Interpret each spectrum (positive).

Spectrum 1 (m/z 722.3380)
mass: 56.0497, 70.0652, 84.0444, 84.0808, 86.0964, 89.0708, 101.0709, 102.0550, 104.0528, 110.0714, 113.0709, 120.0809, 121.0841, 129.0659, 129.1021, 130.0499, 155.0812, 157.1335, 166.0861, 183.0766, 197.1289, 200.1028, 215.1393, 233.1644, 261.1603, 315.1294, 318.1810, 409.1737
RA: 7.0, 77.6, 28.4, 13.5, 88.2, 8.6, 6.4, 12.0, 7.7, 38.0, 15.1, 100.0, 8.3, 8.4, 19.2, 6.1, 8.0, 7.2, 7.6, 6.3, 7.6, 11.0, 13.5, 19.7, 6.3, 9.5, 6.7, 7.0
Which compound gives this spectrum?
C32H48N7O12+; most likely C32H47N7O12 as [M+H]+. No structure assigned. tR 235 s.
Peaks:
56.0497 C3H6N+
70.0652 C4H8N+
84.0444 C4H6NO+
84.0808 C5H10N+
86.0964 C5H12N+
89.0708 C3H9N2O+
101.0709 C4H9N2O+
102.0550 C4H8NO2+
110.0714 C5H8N3+
113.0709 C5H9N2O+
120.0809 C8H10N+
129.0659 C5H9N2O2+
129.1021 C6H13N2O+
130.0499 C5H8NO3+
155.0812 C7H11N2O2+
157.1335 C8H17N2O+
166.0861 C9H12NO2+
183.0766 C8H11N2O3+
197.1289 C10H17N2O2+
200.1028 C8H14N3O3+
215.1393 C10H19N2O3+
233.1644 C14H21N2O+
261.1603 C15H21N2O2+
318.1810 C17H24N3O3+

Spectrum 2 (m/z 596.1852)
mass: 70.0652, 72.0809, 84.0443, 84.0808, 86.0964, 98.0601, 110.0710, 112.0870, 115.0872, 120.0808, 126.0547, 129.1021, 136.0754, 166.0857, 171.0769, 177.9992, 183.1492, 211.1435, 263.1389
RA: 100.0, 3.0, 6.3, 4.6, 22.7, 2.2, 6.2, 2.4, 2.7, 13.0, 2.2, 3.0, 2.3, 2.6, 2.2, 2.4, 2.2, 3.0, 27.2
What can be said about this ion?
Ion formula probably C25H34N5O8S2+. tR 236 s.
Peaks:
70.0652 C4H8N+
84.0443 C4H6NO+
84.0808 C5H10N+
86.0964 C5H12N+
110.0710 C5H8N3+
120.0808 C8H10N+
263.1389 C14H19N2O3+

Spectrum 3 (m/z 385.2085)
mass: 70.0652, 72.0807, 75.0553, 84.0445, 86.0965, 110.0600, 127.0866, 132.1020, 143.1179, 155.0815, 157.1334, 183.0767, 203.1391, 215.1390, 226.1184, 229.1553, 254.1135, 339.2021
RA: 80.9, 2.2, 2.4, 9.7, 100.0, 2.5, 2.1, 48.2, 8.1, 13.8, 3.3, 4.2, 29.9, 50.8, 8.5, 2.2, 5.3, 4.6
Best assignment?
Ion formula probably C17H29N4O6+. This ion alone may not settle the call. tR 234 s.
Peaks:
70.0652 C4H8N+
84.0445 C4H6NO+
86.0965 C5H12N+
132.1020 C6H14NO2+
143.1179 C7H15N2O+
155.0815 C7H11N2O2+
183.0767 C8H11N2O3+
203.1391 C9H19N2O3+
215.1390 C10H19N2O3+
226.1184 C10H16N3O3+
254.1135 C11H16N3O4+
339.2021 C16H27N4O4+ loss of CH2O2

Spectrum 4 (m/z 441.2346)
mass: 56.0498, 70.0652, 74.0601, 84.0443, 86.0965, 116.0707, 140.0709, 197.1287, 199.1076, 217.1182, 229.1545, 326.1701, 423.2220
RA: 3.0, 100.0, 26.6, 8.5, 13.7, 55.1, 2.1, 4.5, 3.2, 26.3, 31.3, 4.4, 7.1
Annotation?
C20H33N4O7+; most likely C20H32N4O7 as [M+H]+. No structure assigned. tR 241 s.
Peaks:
70.0652 C4H8N+
74.0601 C3H8NO+
84.0443 C4H6NO+
86.0965 C5H12N+
116.0707 C5H10NO2+
197.1287 C10H17N2O2+
217.1182 C9H17N2O4+
229.1545 C11H21N2O3+
326.1701 C15H24N3O5+
423.2220 C20H31N4O6+ loss of H2O

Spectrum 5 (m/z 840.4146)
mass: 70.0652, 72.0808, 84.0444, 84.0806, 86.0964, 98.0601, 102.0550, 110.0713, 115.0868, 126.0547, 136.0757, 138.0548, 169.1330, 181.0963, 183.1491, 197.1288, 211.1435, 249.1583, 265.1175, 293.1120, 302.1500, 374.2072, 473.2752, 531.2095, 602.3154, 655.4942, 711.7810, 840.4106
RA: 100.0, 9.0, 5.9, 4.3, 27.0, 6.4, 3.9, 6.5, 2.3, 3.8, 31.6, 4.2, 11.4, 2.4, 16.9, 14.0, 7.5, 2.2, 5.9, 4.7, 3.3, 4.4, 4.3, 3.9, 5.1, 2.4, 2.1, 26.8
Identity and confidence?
Low-mass fragments fit 136.0757 C8H10NO+, 110.0713 C5H8N3+, 98.0601 C5H8NO+, 86.0964 C5H12N+, 84.0444 C4H6NO+, 72.0808 C4H10N+, 70.0652 C4H8N+. Possible markers: 136.0757 (tyrosine immonium), 86.0964 (leucine or isoleucine immonium), 70.0652 (proline immonium). tR 242 s.

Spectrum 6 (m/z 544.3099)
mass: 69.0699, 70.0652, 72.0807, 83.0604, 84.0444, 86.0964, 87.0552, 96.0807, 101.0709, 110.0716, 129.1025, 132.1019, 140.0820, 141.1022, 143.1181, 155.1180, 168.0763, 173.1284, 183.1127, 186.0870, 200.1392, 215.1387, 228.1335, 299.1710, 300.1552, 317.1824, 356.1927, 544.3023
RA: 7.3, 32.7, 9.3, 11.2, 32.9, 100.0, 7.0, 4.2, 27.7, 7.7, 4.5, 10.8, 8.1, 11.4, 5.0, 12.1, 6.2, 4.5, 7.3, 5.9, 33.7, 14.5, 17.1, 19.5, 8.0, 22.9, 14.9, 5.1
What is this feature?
Low-mass fragments fit 168.0763 C7H10N3O2+, 155.1180 C8H15N2O+, 143.1181 C7H15N2O+, 141.1022 C7H13N2O+, 140.0820 C6H10N3O+, 132.1019 C6H14NO2+, 110.0716 C5H8N3+, 101.0709 C4H9N2O+, 87.0552 C3H7N2O+, 86.0964 C5H12N+, 84.0444 C4H6NO+, 83.0604 C4H7N2+, 72.0807 C4H10N+, 70.0652 C4H8N+, 69.0699 C5H9+. Possible markers: 86.0964 (leucine or isoleucine immonium), 84.0444 (glutamate or glutamine fragment), 70.0652 (proline immonium). tR 228 s.

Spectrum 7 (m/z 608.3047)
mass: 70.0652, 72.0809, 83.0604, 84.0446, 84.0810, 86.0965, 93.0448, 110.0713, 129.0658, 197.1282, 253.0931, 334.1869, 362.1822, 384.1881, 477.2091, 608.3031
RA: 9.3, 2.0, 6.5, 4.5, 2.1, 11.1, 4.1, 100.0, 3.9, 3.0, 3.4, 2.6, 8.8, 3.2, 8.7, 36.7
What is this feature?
Ion formula probably C27H42N7O9+. tR 235 s.
Peaks:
70.0652 C4H8N+
83.0604 C4H7N2+
84.0446 C4H6NO+
86.0965 C5H12N+
93.0448 C5H5N2+
110.0713 C5H8N3+
477.2091 C21H29N6O7+
608.3031 C27H42N7O9+ precursor

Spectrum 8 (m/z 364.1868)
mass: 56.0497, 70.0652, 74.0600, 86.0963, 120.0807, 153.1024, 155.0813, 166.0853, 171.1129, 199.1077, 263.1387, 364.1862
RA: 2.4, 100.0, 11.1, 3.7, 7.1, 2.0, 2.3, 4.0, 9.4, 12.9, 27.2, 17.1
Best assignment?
Likely Pro-Thr-Phe, CC(O)C(NC(=O)C1CCCN1)C(=O)NC(Cc1ccccc1)C(=O)O or a close isomer (C18H25N3O5, [M+H]+). tR 223 s.
Peaks:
70.0652 C4H8N+
74.0600 C3H8NO+
120.0807 C8H10N+
171.1129 C8H15N2O2+
199.1077 C9H15N2O3+
263.1387 C14H19N2O3+
364.1862 C18H26N3O5+ precursor
Structure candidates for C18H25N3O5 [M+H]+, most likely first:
Pro-Thr-Phe, CC(O)C(NC(=O)C1CCCN1)C(=O)NC(Cc1ccccc1)C(=O)O, p=0.71
not listed, p=0.29

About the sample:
Sample origin: Homo sapiens
Instrument: Q Exactive
Sample: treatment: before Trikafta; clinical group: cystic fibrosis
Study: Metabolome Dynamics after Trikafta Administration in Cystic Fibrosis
Tags: Cystic fibrosis, TRIKAFTA
